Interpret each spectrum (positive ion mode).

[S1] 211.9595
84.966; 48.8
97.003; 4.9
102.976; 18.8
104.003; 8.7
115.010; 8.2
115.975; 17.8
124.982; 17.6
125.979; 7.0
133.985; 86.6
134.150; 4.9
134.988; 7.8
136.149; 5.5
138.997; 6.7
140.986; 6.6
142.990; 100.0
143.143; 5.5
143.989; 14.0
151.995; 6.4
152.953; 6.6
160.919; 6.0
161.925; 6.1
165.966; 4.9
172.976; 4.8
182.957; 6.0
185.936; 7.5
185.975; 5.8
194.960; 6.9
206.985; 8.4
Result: Likely inorganic or metal-containing ion. Elutes at 2.0 min.

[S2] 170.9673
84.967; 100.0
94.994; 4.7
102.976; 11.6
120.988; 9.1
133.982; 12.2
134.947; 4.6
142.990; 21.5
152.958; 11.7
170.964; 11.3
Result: Likely inorganic or metal-containing ion. Elutes at 2.1 min.

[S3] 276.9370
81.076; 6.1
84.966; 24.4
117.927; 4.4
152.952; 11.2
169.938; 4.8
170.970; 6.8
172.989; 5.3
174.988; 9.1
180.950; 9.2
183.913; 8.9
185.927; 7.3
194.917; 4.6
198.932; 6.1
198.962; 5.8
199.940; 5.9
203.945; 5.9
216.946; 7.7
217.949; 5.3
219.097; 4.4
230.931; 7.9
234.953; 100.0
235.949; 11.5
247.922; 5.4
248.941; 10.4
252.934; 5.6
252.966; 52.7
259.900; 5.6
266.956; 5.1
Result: Likely inorganic or metal-containing ion. This scan alone may not settle the call. Elutes at 2.1 min.

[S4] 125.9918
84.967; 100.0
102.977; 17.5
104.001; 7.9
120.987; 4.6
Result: Likely inorganic or metal-containing ion. Elutes at 2.1 min.

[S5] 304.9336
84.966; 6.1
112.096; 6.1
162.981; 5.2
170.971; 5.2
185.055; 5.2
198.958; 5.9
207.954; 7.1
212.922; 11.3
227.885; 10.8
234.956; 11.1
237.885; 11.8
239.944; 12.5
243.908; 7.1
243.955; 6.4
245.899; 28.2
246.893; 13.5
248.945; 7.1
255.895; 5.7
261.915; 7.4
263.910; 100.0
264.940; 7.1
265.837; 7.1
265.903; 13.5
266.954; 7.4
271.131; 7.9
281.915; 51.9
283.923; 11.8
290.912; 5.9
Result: Likely inorganic or metal-containing ion. This scan alone may not settle the call. Elutes at 2.1 min.

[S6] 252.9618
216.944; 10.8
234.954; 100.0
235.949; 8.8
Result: Likely inorganic or metal-containing ion. Elutes at 2.1 min.

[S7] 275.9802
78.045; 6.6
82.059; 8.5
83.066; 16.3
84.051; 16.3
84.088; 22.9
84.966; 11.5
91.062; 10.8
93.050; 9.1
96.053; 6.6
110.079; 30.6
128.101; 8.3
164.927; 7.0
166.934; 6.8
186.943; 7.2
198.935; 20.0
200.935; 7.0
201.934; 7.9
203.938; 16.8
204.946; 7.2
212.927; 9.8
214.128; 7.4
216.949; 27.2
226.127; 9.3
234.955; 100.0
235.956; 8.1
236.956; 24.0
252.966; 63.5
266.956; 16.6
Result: Likely inorganic or metal-containing ion. This scan alone may not settle the call. Elutes at 2.2 min.

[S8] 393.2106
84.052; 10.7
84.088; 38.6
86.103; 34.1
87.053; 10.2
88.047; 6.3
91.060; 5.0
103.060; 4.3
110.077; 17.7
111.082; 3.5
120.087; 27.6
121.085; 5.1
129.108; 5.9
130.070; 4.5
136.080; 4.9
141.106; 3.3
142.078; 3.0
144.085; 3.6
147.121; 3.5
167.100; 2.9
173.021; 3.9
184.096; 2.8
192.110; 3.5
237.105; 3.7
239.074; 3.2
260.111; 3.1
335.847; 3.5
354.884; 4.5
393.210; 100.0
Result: Unknown. Elutes at 2.3 min.

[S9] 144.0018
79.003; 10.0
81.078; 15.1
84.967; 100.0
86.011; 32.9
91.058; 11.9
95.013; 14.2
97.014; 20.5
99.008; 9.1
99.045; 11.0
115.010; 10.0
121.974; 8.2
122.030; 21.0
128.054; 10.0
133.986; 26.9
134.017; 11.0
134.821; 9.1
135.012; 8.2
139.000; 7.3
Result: Likely inorganic or metal-containing ion. This scan alone may not settle the call. Elutes at 2.4 min.

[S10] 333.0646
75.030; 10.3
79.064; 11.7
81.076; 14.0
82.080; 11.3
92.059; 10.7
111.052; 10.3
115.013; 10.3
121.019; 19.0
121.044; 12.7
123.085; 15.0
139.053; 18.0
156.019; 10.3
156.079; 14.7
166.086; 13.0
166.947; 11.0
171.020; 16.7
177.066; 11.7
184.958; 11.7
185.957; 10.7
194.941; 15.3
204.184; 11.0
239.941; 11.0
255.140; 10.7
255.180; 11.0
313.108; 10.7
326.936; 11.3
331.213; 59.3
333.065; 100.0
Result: Ion formula probably C12H14N4NaO4S+. Another ion of the same compound would help confirm this. Elutes at 2.5 min.

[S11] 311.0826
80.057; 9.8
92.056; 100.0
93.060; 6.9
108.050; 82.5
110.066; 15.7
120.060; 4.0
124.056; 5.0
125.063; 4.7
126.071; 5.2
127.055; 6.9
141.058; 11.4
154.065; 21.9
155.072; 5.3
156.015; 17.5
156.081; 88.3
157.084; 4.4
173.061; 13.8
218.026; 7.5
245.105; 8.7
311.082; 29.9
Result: [M+H]+ of C12H14N4O4S, probably Sulfadimethoxine, COc1cc(NS(=O)(=O)c2ccc(N)cc2)nc(OC)n1. Much of the strong signal is not assigned to this ion. Elutes at 2.5 min.

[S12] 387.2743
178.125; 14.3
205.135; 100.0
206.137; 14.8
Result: Composition C20H36N4NaO2+; not identified further. This scan alone may not settle the call. Elutes at 2.5 min.
Peak assignments: 205.135 = C12H17N2O+ (loss of C8H19N2NaO)

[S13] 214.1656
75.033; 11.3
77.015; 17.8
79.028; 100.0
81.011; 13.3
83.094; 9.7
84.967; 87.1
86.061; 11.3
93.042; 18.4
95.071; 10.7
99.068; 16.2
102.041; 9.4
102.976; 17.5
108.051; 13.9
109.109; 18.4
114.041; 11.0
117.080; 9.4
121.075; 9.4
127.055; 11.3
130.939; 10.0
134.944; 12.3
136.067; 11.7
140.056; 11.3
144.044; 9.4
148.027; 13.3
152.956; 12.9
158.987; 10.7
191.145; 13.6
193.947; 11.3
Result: Unassigned. Elutes at 2.5 min.

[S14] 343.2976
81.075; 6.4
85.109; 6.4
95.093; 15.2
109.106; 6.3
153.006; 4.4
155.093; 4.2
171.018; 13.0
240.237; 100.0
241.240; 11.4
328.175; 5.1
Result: Ion formula probably C19H39N2O3+. This scan alone may not settle the call. Much of the strong signal is not assigned to this ion. Elutes at 2.6 min.

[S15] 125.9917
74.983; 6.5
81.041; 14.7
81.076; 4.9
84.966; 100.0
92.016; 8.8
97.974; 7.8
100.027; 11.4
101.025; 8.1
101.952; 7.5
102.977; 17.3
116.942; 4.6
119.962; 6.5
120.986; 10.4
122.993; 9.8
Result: Likely inorganic or metal-containing ion. This scan alone may not settle the call. Elutes at 2.7 min.

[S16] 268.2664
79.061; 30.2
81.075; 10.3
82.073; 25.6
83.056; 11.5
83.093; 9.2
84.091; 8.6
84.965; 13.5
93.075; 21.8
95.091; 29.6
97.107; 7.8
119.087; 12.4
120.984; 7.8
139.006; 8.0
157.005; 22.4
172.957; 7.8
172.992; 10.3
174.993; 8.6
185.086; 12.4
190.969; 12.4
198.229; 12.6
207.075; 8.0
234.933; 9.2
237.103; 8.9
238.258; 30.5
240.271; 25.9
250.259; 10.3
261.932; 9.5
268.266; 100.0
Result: Neutral losses: CO to 240.271, CH2O to 238.258. Elutes at 2.7 min.

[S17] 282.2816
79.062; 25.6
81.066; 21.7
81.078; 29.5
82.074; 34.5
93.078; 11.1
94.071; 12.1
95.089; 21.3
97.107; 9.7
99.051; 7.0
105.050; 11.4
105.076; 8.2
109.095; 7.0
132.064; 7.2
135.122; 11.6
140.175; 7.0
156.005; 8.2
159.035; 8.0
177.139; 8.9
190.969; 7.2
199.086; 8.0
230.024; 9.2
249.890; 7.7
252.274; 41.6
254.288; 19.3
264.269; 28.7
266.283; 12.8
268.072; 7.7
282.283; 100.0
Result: Neutral losses: CO to 254.288, CH2O to 252.274. Elutes at 2.8 min.

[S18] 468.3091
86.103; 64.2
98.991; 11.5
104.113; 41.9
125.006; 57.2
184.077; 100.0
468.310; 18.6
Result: Composition C22H47NO7P+; not identified further. Much of the strong signal is not assigned to this ion. Elutes at 2.8 min.

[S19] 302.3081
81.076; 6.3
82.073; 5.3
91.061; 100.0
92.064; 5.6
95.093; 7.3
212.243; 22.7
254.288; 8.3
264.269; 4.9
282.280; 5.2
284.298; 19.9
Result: Ion formula probably C18H40NO2+. This spectrum alone may not be enough to confirm it. Much of the strong signal is not assigned to this ion. Elutes at 2.8 min.

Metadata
Source: Mus musculus
Instrument: impact
Sample metadata: extract: organic (dichloromethane:methanol 3:1); treatment: uninfected control; time: 8 weeks post-infection; material: ear tissue, lesion-adjacent edge or matched edge
Study: Leishmania major ear infection Apr 2017
Tags: cutaneous leishmaniasis, ear
